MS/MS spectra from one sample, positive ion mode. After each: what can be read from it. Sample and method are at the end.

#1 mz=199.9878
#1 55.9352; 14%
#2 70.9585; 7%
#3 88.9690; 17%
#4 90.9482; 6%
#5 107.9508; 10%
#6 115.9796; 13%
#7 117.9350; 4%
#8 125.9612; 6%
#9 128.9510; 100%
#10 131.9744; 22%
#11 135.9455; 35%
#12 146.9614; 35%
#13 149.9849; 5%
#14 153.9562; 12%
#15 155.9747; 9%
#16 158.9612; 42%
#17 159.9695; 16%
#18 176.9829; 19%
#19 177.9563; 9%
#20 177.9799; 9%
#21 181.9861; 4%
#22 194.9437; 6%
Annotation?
Reads as inorganic or metal-containing ion. It comes off at 16 s.

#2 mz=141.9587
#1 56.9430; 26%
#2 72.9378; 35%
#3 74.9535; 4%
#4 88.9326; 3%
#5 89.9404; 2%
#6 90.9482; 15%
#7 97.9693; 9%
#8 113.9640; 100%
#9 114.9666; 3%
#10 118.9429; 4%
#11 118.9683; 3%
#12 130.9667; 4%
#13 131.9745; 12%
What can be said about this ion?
Reads as inorganic or metal-containing ion. It comes off at 16 s.

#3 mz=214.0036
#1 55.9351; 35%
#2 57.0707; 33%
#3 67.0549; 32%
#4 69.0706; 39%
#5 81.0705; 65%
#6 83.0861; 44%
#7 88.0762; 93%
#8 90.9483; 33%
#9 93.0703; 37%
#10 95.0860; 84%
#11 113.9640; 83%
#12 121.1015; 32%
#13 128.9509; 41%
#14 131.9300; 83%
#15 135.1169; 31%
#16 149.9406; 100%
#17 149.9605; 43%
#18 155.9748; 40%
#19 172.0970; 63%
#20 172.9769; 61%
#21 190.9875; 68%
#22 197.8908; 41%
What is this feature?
Probably not a sample metabolite as such: iron adduct ion, FeC6H10N2O3+. A better scan would help confirm this. It comes off at 21 s.

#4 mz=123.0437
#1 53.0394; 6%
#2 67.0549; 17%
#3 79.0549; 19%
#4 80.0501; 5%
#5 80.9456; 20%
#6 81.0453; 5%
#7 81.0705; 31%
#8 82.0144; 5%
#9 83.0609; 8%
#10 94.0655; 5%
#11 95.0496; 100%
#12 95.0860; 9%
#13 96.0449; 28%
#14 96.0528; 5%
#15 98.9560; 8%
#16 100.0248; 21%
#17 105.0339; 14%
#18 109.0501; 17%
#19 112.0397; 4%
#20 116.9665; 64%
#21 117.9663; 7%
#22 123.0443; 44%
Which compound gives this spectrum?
C7H7O2+; most likely C7H6O2 as [M+H]+. No structure assigned. It comes off at 15 s.

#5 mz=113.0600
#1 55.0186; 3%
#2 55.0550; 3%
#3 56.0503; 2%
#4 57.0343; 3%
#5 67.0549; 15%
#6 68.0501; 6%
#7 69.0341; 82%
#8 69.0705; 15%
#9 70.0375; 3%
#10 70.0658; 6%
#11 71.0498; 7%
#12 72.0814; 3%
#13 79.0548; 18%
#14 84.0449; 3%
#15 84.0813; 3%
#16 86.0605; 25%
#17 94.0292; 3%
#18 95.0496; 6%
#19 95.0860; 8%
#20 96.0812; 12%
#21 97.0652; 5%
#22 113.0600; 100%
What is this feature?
Tentative composition C6H9O2+. It comes off at 9 s.
Assigned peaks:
67.0549: C5H7+ loss of CH2O2
69.0341: C4H5O+ loss of C2H4O
69.0705: C5H9+ loss of CO2
71.0498: C4H7O+ loss of C2H2O
95.0496: C6H7O+ loss of H2O
113.0600: C6H9O2+ precursor

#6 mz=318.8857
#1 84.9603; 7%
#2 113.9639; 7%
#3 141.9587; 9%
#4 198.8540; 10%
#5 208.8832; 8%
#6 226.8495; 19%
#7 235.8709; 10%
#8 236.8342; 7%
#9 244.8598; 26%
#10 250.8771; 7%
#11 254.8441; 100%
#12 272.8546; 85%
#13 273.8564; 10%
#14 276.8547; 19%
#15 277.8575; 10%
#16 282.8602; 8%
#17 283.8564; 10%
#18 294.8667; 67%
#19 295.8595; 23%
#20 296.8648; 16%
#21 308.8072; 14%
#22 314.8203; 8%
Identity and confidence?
Reads as inorganic or metal-containing ion. It comes off at 19 s.

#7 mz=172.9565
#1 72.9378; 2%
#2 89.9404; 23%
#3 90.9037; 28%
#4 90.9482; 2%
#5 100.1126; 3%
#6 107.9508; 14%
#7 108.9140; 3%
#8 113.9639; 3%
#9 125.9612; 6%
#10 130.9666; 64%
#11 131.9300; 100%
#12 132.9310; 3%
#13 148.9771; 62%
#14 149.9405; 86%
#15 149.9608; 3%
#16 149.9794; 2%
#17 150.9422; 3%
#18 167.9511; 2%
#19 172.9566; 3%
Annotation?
Reads as inorganic or metal-containing ion. It comes off at 18 s.

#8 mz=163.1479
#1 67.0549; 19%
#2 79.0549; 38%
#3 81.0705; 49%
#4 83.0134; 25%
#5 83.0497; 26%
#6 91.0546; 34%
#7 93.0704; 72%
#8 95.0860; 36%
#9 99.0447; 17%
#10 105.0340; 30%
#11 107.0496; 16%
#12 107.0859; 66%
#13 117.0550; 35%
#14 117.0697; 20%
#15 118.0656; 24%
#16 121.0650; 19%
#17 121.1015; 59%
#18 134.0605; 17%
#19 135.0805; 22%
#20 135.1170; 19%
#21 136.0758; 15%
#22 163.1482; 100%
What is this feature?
Neutral losses: C2H4 to 135.1170, C3H6 to 121.1015, C4H8 to 107.0859, C5H8 to 95.0860. Formula candidates: C12H19+ (53% of fragment height). Assuming C12H19+: peaks explained: 135.1170 C10H15+, 121.1015 C9H13+, 107.0859 C8H11+, 95.0860 C7H11+, 93.0704 C7H9+, 91.0546 C7H7+, 81.0705 C6H9+, 79.0549 C6H7+, 67.0549 C5H7+. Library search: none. It comes off at 8 s.

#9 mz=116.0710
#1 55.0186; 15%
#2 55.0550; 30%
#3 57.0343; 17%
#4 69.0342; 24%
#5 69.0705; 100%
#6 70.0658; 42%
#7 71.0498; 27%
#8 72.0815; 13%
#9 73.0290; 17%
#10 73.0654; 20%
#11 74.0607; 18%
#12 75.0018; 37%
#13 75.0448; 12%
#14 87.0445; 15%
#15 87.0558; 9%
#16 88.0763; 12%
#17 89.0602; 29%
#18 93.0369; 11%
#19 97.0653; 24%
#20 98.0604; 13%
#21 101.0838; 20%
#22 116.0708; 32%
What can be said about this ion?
Tentative composition C5H10NO2+. It comes off at 12 s.
Assigned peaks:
55.0186: C3H3O+ loss of C2H7NO
55.0550: C4H7+ loss of CH3NO2
57.0343: C3H5O+ loss of C2H5NO
69.0342: C4H5O+ loss of CH5NO
70.0658: C4H8N+ loss of CH2O2
71.0498: C4H7O+ loss of CH3NO
72.0815: C4H10N+ loss of CO2
73.0290: C3H5O2+ loss of C2H5N
73.0654: C4H9O+ loss of HNCO
74.0607: C3H8NO+ loss of C2H2O
75.0448: C3H7O2+ loss of C2H3N
87.0445: C4H7O2+ loss of CH3N
88.0763: C4H10NO+ loss of CO
89.0602: C4H9O2+ loss of HCN
98.0604: C5H8NO+ loss of H2O
116.0708: C5H10NO2+ precursor

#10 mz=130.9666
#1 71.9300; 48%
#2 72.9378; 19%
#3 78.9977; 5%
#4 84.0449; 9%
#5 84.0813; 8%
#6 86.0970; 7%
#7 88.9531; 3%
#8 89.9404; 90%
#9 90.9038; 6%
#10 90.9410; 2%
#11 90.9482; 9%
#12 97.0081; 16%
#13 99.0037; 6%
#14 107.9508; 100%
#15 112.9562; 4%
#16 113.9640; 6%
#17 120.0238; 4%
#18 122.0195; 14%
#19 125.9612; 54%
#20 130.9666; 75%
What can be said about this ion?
Reads as inorganic or metal-containing ion. It comes off at 16 s.

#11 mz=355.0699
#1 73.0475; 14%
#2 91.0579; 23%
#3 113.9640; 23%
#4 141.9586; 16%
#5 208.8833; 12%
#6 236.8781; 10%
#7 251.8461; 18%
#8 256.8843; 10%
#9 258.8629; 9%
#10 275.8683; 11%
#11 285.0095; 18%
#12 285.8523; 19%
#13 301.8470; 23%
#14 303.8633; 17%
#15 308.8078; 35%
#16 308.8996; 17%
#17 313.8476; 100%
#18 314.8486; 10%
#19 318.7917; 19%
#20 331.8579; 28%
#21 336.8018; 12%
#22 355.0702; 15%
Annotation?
Reads as inorganic or metal-containing ion. It comes off at 13 s.

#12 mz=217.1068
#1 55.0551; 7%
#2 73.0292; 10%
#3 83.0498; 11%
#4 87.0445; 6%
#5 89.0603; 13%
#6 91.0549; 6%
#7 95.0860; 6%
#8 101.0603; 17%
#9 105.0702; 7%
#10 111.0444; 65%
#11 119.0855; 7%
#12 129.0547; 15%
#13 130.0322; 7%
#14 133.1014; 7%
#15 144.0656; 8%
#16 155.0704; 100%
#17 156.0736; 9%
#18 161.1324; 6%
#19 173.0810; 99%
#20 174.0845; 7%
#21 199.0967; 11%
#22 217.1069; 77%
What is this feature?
Tentatively Lactone G (AA-DEG), O=C1CCCCC(=O)OCCOCCO1 (C10H16O5, [M+H]+). It comes off at 7 s.
Assigned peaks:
55.0551: C4H7+ loss of C6H10O5
73.0292: C3H5O2+ loss of C7H12O3
83.0498: C5H7O+ loss of C5H10O4
87.0445: C4H7O2+ loss of C6H10O3
89.0603: C4H9O2+ loss of C6H8O3
91.0549: C7H7+ loss of C3H10O5
95.0860: C7H11+ loss of C3H6O5
101.0603: C5H9O2+ loss of C5H8O3
105.0702: C8H9+ loss of C2H8O5
111.0444: C6H7O2+ loss of C4H10O3
119.0855: C9H11+ loss of CH6O5
129.0547: C6H9O3+ loss of C4H8O2
155.0704: C8H11O3+ loss of C2H6O2
173.0810: C8H13O4+ loss of C2H4O
199.0967: C10H15O4+ loss of H2O
217.1069: C10H17O5+ precursor
Ranked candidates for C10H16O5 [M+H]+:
Lactone G (AA-DEG), O=C1CCCCC(=O)OCCOCCO1, p=0.61
other, p=0.39

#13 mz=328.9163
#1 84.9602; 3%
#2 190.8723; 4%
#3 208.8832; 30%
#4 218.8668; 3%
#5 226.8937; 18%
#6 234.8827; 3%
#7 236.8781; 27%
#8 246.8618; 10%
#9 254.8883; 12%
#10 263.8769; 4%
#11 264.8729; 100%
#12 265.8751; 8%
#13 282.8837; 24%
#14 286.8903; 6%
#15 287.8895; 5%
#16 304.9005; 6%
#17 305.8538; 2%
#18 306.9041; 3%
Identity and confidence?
Reads as inorganic or metal-containing ion. It comes off at 20 s.

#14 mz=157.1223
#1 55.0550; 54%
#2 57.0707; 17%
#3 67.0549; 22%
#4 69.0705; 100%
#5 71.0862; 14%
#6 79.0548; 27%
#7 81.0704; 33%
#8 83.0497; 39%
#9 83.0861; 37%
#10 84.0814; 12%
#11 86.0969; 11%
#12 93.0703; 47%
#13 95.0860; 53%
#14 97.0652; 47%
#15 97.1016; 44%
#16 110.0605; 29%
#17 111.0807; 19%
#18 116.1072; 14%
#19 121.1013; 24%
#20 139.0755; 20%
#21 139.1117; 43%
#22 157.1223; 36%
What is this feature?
Neutral losses: H2O to 139.1117, 2 H2O to 121.1013, C2H6O to 111.0807, C2H4O2 to 97.1016. Fragments with one fitting formula: 97.1016 C7H13+, 97.0652 C6H9O+, 95.0860 C7H11+, 86.0969 C5H12N+, 84.0814 C5H10N+, 83.0861 C6H11+, 83.0497 C5H7O+, 81.0704 C6H9+, 71.0862 C5H11+, 69.0705 C5H9+, 67.0549 C5H7+, 57.0707 C4H9+, 55.0550 C4H7+. No confident formula. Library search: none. It comes off at 10 s.

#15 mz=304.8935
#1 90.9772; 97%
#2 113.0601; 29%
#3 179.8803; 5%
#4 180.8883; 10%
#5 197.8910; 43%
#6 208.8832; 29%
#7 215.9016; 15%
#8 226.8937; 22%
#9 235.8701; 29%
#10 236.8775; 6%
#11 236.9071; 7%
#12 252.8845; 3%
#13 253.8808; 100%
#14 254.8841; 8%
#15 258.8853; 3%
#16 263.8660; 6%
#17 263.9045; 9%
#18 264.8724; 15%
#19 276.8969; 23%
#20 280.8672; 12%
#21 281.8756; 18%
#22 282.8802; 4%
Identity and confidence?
Reads as inorganic or metal-containing ion. It comes off at 16 s.

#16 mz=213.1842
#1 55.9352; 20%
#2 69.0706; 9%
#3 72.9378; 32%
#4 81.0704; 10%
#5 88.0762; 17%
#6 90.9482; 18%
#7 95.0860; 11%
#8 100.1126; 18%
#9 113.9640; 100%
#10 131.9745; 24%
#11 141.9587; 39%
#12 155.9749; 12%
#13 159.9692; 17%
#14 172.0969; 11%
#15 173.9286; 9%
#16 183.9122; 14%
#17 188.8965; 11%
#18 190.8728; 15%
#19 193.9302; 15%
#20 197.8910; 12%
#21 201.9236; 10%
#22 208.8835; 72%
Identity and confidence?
Tentative composition C13H25O2+. A better scan would help confirm this. Some main peaks are unassigned, so the spectrum may be mixed. It comes off at 14 s.

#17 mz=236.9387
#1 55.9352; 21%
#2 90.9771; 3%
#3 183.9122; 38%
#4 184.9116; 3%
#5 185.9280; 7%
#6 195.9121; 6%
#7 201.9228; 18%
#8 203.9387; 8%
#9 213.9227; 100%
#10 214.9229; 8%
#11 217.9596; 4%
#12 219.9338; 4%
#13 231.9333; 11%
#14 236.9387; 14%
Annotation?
Reads as inorganic or metal-containing ion. It comes off at 17 s.

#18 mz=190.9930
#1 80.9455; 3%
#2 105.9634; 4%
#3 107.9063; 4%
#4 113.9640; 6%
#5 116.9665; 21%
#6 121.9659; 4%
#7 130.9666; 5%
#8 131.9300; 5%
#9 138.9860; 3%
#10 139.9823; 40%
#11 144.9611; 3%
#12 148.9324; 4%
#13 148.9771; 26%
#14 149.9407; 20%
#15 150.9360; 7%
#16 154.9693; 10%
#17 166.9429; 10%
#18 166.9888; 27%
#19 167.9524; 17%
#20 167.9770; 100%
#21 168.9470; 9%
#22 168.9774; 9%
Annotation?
Reads as inorganic or metal-containing ion. It comes off at 19 s.

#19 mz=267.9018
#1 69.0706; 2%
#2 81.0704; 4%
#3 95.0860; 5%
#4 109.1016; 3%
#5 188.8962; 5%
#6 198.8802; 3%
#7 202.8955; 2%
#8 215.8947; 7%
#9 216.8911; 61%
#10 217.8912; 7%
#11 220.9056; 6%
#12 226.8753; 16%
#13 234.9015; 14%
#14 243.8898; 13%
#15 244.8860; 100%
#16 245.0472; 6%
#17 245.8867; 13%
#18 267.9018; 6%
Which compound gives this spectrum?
Reads as inorganic or metal-containing ion. It comes off at 21 s.

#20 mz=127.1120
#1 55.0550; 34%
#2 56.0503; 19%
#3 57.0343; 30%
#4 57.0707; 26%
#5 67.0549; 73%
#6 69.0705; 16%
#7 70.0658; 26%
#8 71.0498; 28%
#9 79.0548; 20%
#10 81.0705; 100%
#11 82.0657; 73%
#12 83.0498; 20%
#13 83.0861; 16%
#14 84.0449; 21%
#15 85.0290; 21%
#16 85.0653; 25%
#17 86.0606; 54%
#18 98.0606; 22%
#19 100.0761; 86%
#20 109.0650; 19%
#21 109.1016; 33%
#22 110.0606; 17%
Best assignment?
Neutral losses: H2O to 109.1016, C3H6 to 85.0653, C2H6O to 81.0705, C4H8 to 71.0498. Fragments with one fitting formula: 109.1016 C8H13+, 85.0653 C5H9O+, 83.0861 C6H11+, 83.0498 C5H7O+, 82.0657 C5H8N+, 81.0705 C6H9+, 71.0498 C4H7O+, 70.0658 C4H8N+, 69.0705 C5H9+, 67.0549 C5H7+, 57.0707 C4H9+, 57.0343 C3H5O+, 56.0503 C3H6N+, 55.0550 C4H7+. No confident formula. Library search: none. It comes off at 11 s.

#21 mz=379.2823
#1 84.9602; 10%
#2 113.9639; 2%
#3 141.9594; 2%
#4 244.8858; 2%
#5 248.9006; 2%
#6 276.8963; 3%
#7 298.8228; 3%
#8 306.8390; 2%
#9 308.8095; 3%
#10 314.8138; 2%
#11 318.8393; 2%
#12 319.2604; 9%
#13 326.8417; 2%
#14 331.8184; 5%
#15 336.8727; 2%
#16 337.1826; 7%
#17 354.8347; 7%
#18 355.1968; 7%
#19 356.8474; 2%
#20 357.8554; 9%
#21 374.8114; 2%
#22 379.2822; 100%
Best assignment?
Ion formula C21H40NaO4+; adduct and structure open. Another ion of the same compound would help confirm this. It comes off at 20 s.

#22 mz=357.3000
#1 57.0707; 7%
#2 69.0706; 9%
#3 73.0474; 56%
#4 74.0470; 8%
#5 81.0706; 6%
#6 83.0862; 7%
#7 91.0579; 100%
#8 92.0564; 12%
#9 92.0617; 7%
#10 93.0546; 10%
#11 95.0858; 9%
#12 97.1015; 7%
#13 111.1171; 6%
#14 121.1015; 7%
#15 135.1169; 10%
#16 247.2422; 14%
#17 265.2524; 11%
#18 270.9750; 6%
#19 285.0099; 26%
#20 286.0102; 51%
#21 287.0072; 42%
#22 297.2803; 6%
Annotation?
Tentative composition C21H41O4+. Some main peaks are unassigned, so the spectrum may be mixed. It comes off at 7 s.

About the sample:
Instrument: Q Exactive
Method: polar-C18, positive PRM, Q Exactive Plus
Run type: blank
Data set: Massive UTEP BB Pos PRM 04192019
MassIVE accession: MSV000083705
